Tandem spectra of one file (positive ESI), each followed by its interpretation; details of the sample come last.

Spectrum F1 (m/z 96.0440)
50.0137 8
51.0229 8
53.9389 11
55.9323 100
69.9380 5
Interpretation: Likely inorganic or metal-containing ion. It comes off at 25 s.

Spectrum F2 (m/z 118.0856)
51.0110 12
58.0642 100 C3H8N+
58.6729 7
60.6305 20
60.9835 3
Interpretation: The ion is C5H12NO2+. It comes off at 28 s.

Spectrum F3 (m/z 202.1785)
53.0392 15 C4H5+
55.0554 16 C4H7+
55.9355 37
56.0495 43 C3H6N+
56.9427 5
58.0646 100 C3H8N+
65.0368 33 C5H5+
68.9565 23
69.0311 60
78.0313 11
139.8992 15
Interpretation: Tentative composition C11H24NO2+. It comes off at 28 s.

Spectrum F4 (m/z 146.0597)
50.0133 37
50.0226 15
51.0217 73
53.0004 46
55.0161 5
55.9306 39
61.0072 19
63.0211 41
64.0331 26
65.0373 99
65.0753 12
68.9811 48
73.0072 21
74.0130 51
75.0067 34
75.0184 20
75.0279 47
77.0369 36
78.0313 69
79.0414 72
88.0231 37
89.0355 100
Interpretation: The ion is C9H8NO+. Much of the strong signal is not assigned to this ion. It comes off at 32 s.

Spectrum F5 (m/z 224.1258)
51.0208 91
52.0283 21
53.0395 34 C4H5+
58.0621 9
63.0228 36 C5H3+
65.0376 28 C5H5+
68.0463 19
69.9874 6
76.0311 18
77.0394 100 C6H5+
78.0493 34
80.0449 8
91.0513 28
92.0522 20
166.0653 5
Interpretation: The ion is C12H18NO3+. This scan alone may not settle the call. It comes off at 37 s.

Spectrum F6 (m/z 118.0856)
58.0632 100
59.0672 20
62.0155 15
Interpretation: The ion is C5H12NO2+. This scan alone may not settle the call. Much of the strong signal is not assigned to this ion. It comes off at 47 s.

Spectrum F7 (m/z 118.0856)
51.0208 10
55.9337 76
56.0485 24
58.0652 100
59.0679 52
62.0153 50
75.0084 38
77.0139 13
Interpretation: The ion is C5H12NO2+. This scan alone may not settle the call. Much of the strong signal is not assigned to this ion. It comes off at 57 s.

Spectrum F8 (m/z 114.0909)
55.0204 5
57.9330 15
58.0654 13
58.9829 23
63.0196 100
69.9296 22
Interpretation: Ion C6H12NO+, likely [M+H]+ of C6H11NO; structure open. Much of the strong signal is not assigned to this ion. It comes off at 58 s.

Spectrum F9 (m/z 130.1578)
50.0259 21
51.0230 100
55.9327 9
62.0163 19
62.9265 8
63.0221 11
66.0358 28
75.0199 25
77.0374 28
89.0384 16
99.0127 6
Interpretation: Tentative composition C8H20N+. This scan alone may not settle the call. It comes off at 59 s.

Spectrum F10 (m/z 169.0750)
50.0150 5
51.0223 33 C4H3+
52.0163 11
52.0309 8
61.0075 6
63.0228 100 C5H3+
64.0279 20
65.0381 33 C5H5+
66.0413 5
74.0141 20
75.0244 13
76.0304 6
77.0376 14 C6H5+
86.0142 9
87.0211 12
88.0164 7
88.0298 49
89.0379 70 C7H5+
98.0143 9
102.0332 4
113.0361 14
114.0434 17
115.0535 54 C9H7+
116.0595 10
117.0531 4
127.0364 10
140.0473 25
141.0520 18
Interpretation: Tentatively Norharman, c1ccc2c(c1)[nH]c1cnccc12 (C11H8N2, [M+H]+). It comes off at 62 s.
Structure candidates for C11H8N2 [M+H]+, most likely first: 52% Norharman, c1ccc2c(c1)[nH]c1cnccc12; 4% C1=Cc2c[nH]c3cccc(c23)C=N1; 44% none of these

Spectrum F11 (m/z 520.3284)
59.0507 15
73.0649 9 C4H9O+
86.0766 25
89.0581 100 C4H9O2+
95.0489 25 C6H7O+
108.0808 15
138.0526 19
153.9203 7
163.0755 19 C10H11O2+
200.8904 5
214.0007 9
239.0605 11
329.3584 21
Interpretation: Tentatively undecaethylene glycol, OCCOCCOCCOCCOCCOCCOCCOCCOCCOCCOCCO (C22H46O12, [M+NH4]+). Class: Organooxygen compounds. This scan alone may not settle the call. It comes off at 65 s.
Structure candidates for C22H46O12 [M+NH4]+, most likely first: 53% undecaethylene glycol, OCCOCCOCCOCCOCCOCCOCCOCCOCCOCCOCCO; 47% none of these

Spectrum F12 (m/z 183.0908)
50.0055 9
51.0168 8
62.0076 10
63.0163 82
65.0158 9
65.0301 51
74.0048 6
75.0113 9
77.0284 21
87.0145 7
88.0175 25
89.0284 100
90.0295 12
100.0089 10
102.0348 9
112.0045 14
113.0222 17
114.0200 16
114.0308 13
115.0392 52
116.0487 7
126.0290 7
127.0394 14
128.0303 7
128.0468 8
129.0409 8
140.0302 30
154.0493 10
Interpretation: Tentative composition C12H11N2+. This scan alone may not settle the call. Much of the strong signal is not assigned to this ion. It comes off at 66 s.

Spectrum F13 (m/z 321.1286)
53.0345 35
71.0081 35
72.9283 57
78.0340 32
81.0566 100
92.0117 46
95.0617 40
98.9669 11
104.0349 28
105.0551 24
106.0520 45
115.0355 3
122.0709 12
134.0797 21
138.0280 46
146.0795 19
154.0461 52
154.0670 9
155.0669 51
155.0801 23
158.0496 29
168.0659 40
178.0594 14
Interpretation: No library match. Formula: undetermined. Low-mass fragments fit 146.0795 C6H12NO3+, 138.0280 C5H4N3O2+, 134.0797 C5H12NO3+, 95.0617 C5H7N2+, 78.0340 C5H4N+. It comes off at 73 s.

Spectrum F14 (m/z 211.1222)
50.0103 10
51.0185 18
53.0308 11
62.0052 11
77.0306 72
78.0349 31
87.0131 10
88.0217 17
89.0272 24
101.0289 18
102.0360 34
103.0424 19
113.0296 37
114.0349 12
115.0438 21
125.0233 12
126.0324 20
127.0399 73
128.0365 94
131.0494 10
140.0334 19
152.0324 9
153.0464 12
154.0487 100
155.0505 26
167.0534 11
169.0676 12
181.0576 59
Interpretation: Tentative composition C14H15N2+. This scan alone may not settle the call. Much of the strong signal is not assigned to this ion. It comes off at 79 s.

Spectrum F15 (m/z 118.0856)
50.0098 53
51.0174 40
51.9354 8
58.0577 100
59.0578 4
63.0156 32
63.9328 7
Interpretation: Tentative composition C5H12NO2+. This scan alone may not settle the call. Much of the strong signal is not assigned to this ion. It comes off at 83 s.

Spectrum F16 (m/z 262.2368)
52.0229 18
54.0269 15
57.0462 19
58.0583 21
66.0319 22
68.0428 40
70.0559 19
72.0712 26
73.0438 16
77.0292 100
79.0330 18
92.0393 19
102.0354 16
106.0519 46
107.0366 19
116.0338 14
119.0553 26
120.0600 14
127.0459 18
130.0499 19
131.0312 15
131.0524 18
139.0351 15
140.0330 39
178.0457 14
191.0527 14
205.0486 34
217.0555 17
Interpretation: Tentative composition C14H32NO3+. This scan alone may not settle the call. Much of the strong signal is not assigned to this ion. It comes off at 83 s.

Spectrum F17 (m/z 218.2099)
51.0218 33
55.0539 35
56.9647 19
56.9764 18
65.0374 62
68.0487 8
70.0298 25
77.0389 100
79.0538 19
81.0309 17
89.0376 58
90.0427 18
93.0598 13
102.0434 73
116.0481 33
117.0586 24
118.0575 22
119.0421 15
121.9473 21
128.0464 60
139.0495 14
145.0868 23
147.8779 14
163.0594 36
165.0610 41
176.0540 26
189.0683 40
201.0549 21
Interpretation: Tentative composition C12H28NO2+. This scan alone may not settle the call. Much of the strong signal is not assigned to this ion. It comes off at 84 s.

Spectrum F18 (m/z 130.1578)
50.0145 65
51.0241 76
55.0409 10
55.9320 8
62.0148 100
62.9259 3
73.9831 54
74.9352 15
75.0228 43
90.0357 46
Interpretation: Tentative composition C8H20N+. This scan alone may not settle the call. It comes off at 84 s.

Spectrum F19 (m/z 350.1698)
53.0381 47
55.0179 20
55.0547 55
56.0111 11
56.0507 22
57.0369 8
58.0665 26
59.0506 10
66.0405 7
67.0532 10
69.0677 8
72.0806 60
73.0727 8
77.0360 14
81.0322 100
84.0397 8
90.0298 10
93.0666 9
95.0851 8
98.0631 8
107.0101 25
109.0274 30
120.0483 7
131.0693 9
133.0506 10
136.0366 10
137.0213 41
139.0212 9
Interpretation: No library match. Ranked ion formulas (unconfirmed): C17H24N3O5+ 0.27. Low-mass fragments fit 72.0806 C4H10N+, 59.0506 C3H7O+, 58.0665 C3H8N+, 56.0507 C3H6N+, 55.0547 C4H7+, 55.0179 C3H3O+. It comes off at 85 s.

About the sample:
Organism: Antarctic bacteria
MS platform: Agilent QTOF
Medium: ISP4
Treatment: lipopolysaccharide (LPS)
Dataset: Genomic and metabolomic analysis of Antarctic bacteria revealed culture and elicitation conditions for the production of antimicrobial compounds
